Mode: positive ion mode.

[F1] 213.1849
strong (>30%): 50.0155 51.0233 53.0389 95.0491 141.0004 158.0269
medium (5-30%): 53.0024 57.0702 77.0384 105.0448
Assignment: Ion formula probably C13H25O2+. (p = 0.53). Eluted at 9.9 min.

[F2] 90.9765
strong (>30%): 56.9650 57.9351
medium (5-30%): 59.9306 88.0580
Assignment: Likely inorganic or metal-containing ion. (p = 0.80). Eluted at 8.7 min.

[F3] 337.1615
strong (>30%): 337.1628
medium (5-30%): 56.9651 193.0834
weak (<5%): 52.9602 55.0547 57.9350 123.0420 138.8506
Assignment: Ion formula probably C16H26NaO6+. (p = 0.82). Eluted at 8.7 min.

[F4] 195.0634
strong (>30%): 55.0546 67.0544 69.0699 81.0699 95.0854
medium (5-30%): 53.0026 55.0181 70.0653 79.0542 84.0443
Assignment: By mass alone: 81.0699 C6H9+, 67.0544 C5H7+, 55.0546 C4H7+. Eluted at 9.4 min.

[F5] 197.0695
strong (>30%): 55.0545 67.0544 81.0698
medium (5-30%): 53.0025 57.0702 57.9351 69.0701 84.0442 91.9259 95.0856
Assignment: By mass alone: 81.0698 C6H9+, 67.0544 C5H7+, 55.0545 C4H7+. Eluted at 9.8 min.

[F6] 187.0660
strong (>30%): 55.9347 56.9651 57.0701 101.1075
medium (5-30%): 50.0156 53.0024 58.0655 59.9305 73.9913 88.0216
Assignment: By mass alone: 58.0655 C3H8N+. Eluted at 8.9 min.

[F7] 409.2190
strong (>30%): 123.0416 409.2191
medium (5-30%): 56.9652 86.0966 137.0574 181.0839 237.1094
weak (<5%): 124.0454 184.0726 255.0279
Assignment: By mass alone: 86.0966 C5H12N+. Eluted at 9.7 min.

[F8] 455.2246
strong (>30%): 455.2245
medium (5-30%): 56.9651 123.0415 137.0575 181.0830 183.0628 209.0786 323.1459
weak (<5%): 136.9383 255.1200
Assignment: Ion formula probably C21H36NaO9+. (p = 0.83). Eluted at 8.3 min.

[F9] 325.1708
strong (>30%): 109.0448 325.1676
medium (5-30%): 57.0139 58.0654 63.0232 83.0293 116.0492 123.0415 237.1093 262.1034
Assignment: By mass alone: 116.0492 C8H6N+, 63.0232 C5H3+, 58.0654 C3H8N+. Eluted at 8.3 min.

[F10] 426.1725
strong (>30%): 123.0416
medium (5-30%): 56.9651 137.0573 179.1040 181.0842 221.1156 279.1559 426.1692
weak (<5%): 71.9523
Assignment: Formula candidates: C18H29NNaO9+ 0.49. Eluted at 9.9 min.

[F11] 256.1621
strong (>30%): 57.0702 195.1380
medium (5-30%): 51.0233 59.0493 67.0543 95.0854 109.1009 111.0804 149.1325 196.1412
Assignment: Ion formula probably C14H23O4+. The selected precursor is its M+1 isotope peak. (p = 0.61). Eluted at 9.8 min.

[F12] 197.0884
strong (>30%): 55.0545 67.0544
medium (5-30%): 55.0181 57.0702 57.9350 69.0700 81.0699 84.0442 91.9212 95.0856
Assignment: By mass alone: 69.0700 C5H9+, 67.0544 C5H7+, 55.0545 C4H7+. Eluted at 9.8 min.

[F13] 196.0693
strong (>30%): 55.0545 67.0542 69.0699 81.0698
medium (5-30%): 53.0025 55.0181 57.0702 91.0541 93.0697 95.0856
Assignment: By mass alone: 55.0181 C3H3O+. Eluted at 9.8 min.

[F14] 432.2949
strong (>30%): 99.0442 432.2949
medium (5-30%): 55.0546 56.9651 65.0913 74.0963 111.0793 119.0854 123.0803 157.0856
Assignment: By mass alone: 99.0442 C5H7O2+, 74.0963 C4H12N+, 55.0546 C4H7+. Eluted at 9.4 min.

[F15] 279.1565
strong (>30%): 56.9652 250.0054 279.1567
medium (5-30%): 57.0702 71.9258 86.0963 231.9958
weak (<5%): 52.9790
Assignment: By mass alone: 86.0963 C5H12N+, 57.0702 C4H9+. Eluted at 8.7 min.

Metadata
Source: Homo sapiens
Mass spectrometer: Q Exactive
This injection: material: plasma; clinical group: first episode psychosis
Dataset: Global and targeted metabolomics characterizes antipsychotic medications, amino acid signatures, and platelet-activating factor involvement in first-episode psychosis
